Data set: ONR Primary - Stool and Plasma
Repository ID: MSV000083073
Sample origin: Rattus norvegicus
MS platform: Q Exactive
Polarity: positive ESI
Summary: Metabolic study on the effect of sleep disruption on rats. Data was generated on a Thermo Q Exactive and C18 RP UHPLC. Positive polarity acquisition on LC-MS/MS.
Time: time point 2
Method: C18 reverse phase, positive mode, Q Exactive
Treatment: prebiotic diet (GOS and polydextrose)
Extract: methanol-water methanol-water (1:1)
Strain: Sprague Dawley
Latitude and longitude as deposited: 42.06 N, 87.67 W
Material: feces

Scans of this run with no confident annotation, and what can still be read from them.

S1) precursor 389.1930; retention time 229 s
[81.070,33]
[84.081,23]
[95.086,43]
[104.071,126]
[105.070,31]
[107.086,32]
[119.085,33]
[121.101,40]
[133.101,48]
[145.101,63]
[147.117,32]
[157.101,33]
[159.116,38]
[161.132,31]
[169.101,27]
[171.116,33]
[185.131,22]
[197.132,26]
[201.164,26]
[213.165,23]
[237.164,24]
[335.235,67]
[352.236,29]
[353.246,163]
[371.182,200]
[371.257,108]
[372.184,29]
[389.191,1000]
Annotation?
Low-mass fragments fit 169.101 C13H13+, 161.132 C12H17+, 157.101 C12H13+, 147.117 C11H15+, 145.101 C11H13+, 133.101 C10H13+, 121.101 C9H13+, 119.085 C9H11+, 107.086 C8H11+, 105.070 C8H9+, 104.071 C4H10NO2+, 95.086 C7H11+, 84.081 C5H10N+, 81.070 C6H9+.

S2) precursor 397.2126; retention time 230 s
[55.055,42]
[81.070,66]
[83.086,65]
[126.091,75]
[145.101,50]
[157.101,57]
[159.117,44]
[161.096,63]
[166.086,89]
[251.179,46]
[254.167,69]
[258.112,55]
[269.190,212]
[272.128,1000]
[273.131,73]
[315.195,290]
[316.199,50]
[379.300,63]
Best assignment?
Low-mass fragments fit 157.101 C12H13+, 145.101 C11H13+, 126.091 C7H12NO+, 83.086 C6H11+, 81.070 C6H9+. Formula candidates: C23H29N2O4+ 0.15.

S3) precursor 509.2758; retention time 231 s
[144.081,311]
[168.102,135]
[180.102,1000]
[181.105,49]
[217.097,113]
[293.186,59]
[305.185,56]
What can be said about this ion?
Low-mass fragments fit 144.081 C10H10N+. Formula candidates: C28H37N4O5+ 0.25.

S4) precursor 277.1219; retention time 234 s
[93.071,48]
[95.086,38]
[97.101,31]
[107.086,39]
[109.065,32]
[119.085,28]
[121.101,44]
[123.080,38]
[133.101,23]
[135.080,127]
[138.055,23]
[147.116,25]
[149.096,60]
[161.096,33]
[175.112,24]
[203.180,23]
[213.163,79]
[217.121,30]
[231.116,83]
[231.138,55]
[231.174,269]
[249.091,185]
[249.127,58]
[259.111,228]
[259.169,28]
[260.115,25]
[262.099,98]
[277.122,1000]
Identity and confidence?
The ion is C19H17O2+.

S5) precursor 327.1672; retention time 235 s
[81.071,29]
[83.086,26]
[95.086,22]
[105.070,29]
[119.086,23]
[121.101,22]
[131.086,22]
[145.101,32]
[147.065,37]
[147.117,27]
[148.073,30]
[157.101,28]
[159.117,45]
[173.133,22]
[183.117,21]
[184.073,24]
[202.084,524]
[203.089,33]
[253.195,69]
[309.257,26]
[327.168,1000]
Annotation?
Tentative composition C17H24N2NaO3+. This scan alone may not settle the call.
Fragment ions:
  81.071 C6H9+
  83.086 C6H11+
  95.086 C7H11+
  105.070 C8H9+
  119.086 C9H11+
  121.101 C9H13+
  131.086 C10H11+
  145.101 C11H13+
  147.117 C11H15+
  148.073 C7H11NNaO+
  157.101 C12H13+
  159.117 C12H15+
  173.133 C13H17+
  183.117 C14H15+
  184.073 C10H11NNaO+
  202.084 C10H13NNaO2+
  327.168 precursor

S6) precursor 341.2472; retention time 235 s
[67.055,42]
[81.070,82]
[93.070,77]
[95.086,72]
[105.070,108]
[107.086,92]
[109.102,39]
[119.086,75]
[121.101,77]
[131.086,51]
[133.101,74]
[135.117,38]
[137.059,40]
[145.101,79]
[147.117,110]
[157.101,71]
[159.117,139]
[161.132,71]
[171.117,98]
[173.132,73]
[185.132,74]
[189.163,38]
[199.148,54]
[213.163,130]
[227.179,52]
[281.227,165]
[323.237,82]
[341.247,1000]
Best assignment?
Ion C23H33O2+, likely [M+H-2H2O]+ of C23H36O4; structure open. Likely class: Steroids and steroid derivatives.
Chance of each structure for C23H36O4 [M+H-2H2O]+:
  CC(CC(=O)O)C1CCC2C3C=CC4CC(O)CCC4(C)C3CC(O)C12C 8%
  CC(CC(=O)O)C1C=CC2C3C(O)CC4CC(O)CCC4(C)C3CCC12C (in silico) 3%
  something else 89%
Fragment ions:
  67.055 C5H7+
  81.070 C6H9+
  93.070 C7H9+
  95.086 C7H11+
  105.070 C8H9+
  107.086 C8H11+
  109.102 C8H13+
  119.086 C9H11+
  121.101 C9H13+
  131.086 C10H11+
  133.101 C10H13+
  135.117 C10H15+
  137.059 C8H9O2+
  145.101 C11H13+
  147.117 C11H15+
  157.101 C12H13+
  159.117 C12H15+
  161.132 C12H17+
  171.117 C13H15+
  173.132 C13H17+
  185.132 C14H17+
  189.163 C14H21+
  199.148 C15H19+
  213.163 C16H21+
  281.227 C21H29+ loss of C2H4O2
  323.237 C23H31O+ loss of H2O
  341.247 precursor

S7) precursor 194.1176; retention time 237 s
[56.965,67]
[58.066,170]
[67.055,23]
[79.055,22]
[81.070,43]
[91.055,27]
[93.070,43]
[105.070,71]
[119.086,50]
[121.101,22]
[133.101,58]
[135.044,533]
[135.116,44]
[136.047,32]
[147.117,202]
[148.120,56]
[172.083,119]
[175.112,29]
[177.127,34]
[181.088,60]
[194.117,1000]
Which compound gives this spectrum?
Ion C11H16NO2+, likely [M+H]+ of C11H15NO2; structure open.
Chance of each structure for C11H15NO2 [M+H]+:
  CNC(C)Cc1cccc(C(=O)O)c1 (in silico) 11%
  1,3-Benzodioxolylbutanamine, CCC(N)Cc1ccc2c(c1)OCO2 5%
  4-[2-(methylamino)propyl]benzoic acid, CNC(C)Cc1ccc(C(=O)O)cc1 5%
  something else 79%
Fragment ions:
  58.066 C3H8N+
  67.055 C5H7+
  79.055 C6H7+
  81.070 C6H9+
  91.055 C7H7+
  93.070 C7H9+
  105.070 C8H9+ loss of C3H7NO2
  119.086 C9H11+ loss of C2H5NO2
  121.101 C9H13+ loss of C2H3NO2
  133.101 C10H13+ loss of CH3NO2
  135.044 C8H7O2+ loss of C3H9N
  135.116 C10H15+ loss of CHNO2
  194.117 precursor

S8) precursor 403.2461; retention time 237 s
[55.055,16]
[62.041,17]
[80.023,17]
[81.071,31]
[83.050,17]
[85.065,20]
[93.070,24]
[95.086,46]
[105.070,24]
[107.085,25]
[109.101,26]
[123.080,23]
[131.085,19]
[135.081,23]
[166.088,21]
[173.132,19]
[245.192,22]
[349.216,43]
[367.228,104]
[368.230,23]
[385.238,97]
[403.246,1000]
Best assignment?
Ion C24H35O5+, likely [M+H]+ of C24H34O5; structure open. Likely class: Steroids and steroid derivatives. This scan alone may not settle the call.
Chance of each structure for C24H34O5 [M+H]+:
  Dehydrocholic acid, CC(CCC(=O)O)C1CCC2C3C(=O)CC4CC(=O)CCC4(C)C3CC(=O)C12C 30%
  CC(CCC(=O)O)C1CCC2C3CC(=O)C4CC(=O)CCC4(C)C3CC(=O)C12C 5%
  3,12,15-Trioxo-5beta-cholan-24-oic Acid, CC(CCC(=O)O)C1CC(=O)C2C3CCC4CC(=O)CCC4(C)C3CC(=O)C12C 5%
  something else 60%
Fragment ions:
  55.055 C4H7+
  81.071 C6H9+
  83.050 C5H7O+
  85.065 C5H9O+
  93.070 C7H9+
  95.086 C7H11+
  105.070 C8H9+
  107.085 C8H11+
  109.101 C8H13+
  123.080 C8H11O+
  131.085 C10H11+
  135.081 C9H11O+
  173.132 C13H17+
  349.216 C24H29O2+ loss of 3 H2O
  367.228 C24H31O3+ loss of 2 H2O
  385.238 C24H33O4+ loss of H2O
  403.246 precursor

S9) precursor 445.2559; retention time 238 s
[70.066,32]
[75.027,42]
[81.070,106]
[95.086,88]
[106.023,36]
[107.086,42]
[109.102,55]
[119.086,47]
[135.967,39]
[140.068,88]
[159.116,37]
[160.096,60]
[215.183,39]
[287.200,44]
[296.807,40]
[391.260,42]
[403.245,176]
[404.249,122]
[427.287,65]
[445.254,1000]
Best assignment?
Neutral losses: C2H2O to 403.245. Low-mass fragments fit 119.086 C9H11+, 109.102 C8H13+, 107.086 C8H11+, 95.086 C7H11+, 81.070 C6H9+.

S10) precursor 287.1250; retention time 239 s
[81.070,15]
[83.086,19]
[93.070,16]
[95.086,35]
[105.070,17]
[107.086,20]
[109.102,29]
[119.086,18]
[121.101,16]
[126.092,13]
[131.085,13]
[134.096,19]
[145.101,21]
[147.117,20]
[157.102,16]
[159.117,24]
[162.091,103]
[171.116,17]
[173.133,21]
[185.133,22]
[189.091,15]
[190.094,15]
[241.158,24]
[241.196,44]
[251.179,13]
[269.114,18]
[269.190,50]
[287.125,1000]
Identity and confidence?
Ion C15H20NaO4+, likely [M+Na]+ of C15H20O4; structure open.
Fragment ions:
  81.070 C6H9+
  83.086 C6H11+
  93.070 C7H9+
  95.086 C7H11+
  105.070 C8H9+
  107.086 C8H11+
  109.102 C8H13+
  119.086 C9H11+
  121.101 C9H13+
  131.085 C10H11+
  145.101 C11H13+
  147.117 C11H15+
  157.102 C12H13+
  159.117 C12H15+
  171.116 C13H15+
  173.133 C13H17+
  185.133 C14H17+
  189.091 C12H13O2+ loss of C3H7NaO2
  287.125 precursor

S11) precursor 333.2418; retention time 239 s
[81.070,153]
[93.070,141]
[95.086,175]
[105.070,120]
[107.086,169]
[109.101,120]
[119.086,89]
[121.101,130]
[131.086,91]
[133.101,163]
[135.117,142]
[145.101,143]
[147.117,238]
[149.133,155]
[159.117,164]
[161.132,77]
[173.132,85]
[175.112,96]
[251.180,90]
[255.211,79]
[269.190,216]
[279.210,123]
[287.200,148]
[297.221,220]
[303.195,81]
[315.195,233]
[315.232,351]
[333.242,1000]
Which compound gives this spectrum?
Ion C21H33O3+, likely [M+H]+ of C21H32O3; structure open. Likely class: Steroids and steroid derivatives.
Chance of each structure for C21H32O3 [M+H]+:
  Alfaxalone, CC(=O)C1CCC2C3CCC4CC(O)CCC4(C)C3C(=O)CC12C 30%
  CC(=O)C1=CCC2C3CCC4CC(O)C(O)CC4(C)C3CCC12C 13%
  21-Hydroxypregnenolone, CC12CCC(O)CC1=CCC1C2CCC2(C)C(C(=O)CO)CCC12 12%
  CC(=O)C1CCC2C3CC(O)=C4CC(O)CCC4(C)C3CCC12C 8%
  something else 37%
Fragment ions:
  81.070 C6H9+
  93.070 C7H9+
  95.086 C7H11+
  105.070 C8H9+
  107.086 C8H11+
  109.101 C8H13+
  119.086 C9H11+
  121.101 C9H13+
  131.086 C10H11+
  133.101 C10H13+
  135.117 C10H15+
  145.101 C11H13+
  147.117 C11H15+
  149.133 C11H17+
  159.117 C12H15+
  161.132 C12H17+
  173.132 C13H17+
  175.112 C12H15O+
  251.180 C19H23+ loss of C2H10O3
  255.211 C19H27+ loss of C2H6O3
  269.190 C19H25O+ loss of C2H8O2
  279.210 C21H27+ loss of 3 H2O
  287.200 C19H27O2+ loss of C2H6O
  297.221 C21H29O+ loss of 2 H2O
  303.195 C19H27O3+ loss of C2H6
  315.232 C21H31O2+ loss of H2O
  333.242 precursor

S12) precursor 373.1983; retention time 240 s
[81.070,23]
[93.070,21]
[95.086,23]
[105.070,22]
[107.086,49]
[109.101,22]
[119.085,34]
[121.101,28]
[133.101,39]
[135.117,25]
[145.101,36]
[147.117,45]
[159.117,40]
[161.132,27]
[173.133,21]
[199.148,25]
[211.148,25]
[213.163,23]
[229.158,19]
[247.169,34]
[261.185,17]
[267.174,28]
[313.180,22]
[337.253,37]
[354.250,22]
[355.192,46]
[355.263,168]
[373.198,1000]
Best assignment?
Ion C20H30NaO5+, likely [M+Na]+ of C20H30O5; structure open.
Fragment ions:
  81.070 C6H9+
  93.070 C7H9+
  95.086 C7H11+
  105.070 C8H9+
  107.086 C8H11+
  109.101 C8H13+
  119.085 C9H11+
  121.101 C9H13+
  133.101 C10H13+
  135.117 C10H15+
  145.101 C11H13+
  147.117 C11H15+
  159.117 C12H15+
  161.132 C12H17+
  173.133 C13H17+
  199.148 C15H19+
  211.148 C16H19+
  247.169 C16H23O2+
  261.185 C17H25O2+
  267.174 C19H23O+
  313.180 C20H25O3+ loss of H5NaO2
  373.198 precursor

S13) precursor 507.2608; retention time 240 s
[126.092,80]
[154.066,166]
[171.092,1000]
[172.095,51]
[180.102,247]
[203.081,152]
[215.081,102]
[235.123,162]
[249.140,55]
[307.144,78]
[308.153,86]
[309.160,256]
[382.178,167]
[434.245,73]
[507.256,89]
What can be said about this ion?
Tentative composition C28H35N4O5+.
Fragment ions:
  126.092 C7H12NO+
  154.066 C11H8N+
  171.092 C11H11N2+
  180.102 C10H14NO2+
  203.081 C11H11N2O2+
  215.081 C12H11N2O2+
  235.123 C16H15N2+
  249.140 C17H17N2+
  307.144 C19H19N2O2+
  309.160 C19H21N2O2+
  382.178 C21H24N3O4+
  434.245 C26H32N3O3+ loss of C2H3NO2
  507.256 precursor

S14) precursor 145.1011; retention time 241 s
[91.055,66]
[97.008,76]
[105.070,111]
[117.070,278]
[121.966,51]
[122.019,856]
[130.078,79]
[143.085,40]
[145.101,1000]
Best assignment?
The ion is C11H13+.

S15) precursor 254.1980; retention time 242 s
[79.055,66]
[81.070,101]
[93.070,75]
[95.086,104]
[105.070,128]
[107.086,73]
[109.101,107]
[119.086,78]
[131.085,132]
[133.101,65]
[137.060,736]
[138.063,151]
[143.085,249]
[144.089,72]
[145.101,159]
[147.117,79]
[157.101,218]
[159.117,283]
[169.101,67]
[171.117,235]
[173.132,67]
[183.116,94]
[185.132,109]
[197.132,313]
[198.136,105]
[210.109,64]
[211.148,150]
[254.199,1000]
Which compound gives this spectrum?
Tentative composition C19H25+. What was isolated is the M+1 isotope of that ion.

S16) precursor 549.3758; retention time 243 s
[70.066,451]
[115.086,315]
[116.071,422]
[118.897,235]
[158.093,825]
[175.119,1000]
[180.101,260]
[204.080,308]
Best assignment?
Low-mass fragments fit 158.093 C6H12N3O2+, 116.071 C5H10NO2+, 115.086 C5H11N2O+, 70.066 C4H8N+. Possible markers: 70.066 (proline immonium).

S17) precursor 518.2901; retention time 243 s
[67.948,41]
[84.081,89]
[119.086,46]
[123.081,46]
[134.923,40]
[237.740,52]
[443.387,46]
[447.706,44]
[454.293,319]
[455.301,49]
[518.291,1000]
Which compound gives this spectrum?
Tentative composition C27H45NNaO5S+.
Chance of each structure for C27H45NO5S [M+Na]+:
  CC(CCC(=O)NCCS(C)=O)C1CCC2C3C(=O)CC4CC(O)CCC4(C)C3CC(O)C12C 10%
  something else 90%
Fragment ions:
  84.081 C5H10N+
  119.086 C9H11+
  123.081 C8H11O+
  454.293 C26H41NNaO4+ loss of CH4OS
  455.301 C26H42NNaO4+•
  518.291 precursor

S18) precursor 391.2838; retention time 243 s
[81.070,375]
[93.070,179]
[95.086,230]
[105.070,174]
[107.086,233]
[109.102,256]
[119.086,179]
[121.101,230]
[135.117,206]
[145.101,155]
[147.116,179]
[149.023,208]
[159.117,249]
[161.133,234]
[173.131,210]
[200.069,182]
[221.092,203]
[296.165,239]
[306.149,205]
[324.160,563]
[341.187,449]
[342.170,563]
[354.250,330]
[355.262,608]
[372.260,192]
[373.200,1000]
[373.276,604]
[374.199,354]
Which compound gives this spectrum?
The ion is C24H39O4+.

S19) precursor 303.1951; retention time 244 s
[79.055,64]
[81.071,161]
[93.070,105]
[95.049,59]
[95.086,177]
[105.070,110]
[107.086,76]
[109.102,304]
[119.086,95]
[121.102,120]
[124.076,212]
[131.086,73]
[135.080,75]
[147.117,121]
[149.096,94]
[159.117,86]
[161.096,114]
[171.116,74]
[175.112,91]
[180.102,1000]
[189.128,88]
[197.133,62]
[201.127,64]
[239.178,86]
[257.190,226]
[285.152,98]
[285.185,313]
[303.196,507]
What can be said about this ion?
The ion is C19H27O3+. This scan alone may not settle the call.
Fragment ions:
  79.055 C6H7+
  81.071 C6H9+
  93.070 C7H9+
  95.049 C6H7O+
  95.086 C7H11+
  105.070 C8H9+
  107.086 C8H11+
  109.102 C8H13+
  119.086 C9H11+
  121.102 C9H13+
  131.086 C10H11+
  135.080 C9H11O+
  147.117 C11H15+
  149.096 C10H13O+
  159.117 C12H15+
  161.096 C11H13O+
  171.116 C13H15+
  175.112 C12H15O+
  189.128 C13H17O+
  197.133 C15H17+
  201.127 C14H17O+
  257.190 C18H25O+ loss of CH2O2
  285.185 C19H25O2+ loss of H2O
  303.196 precursor
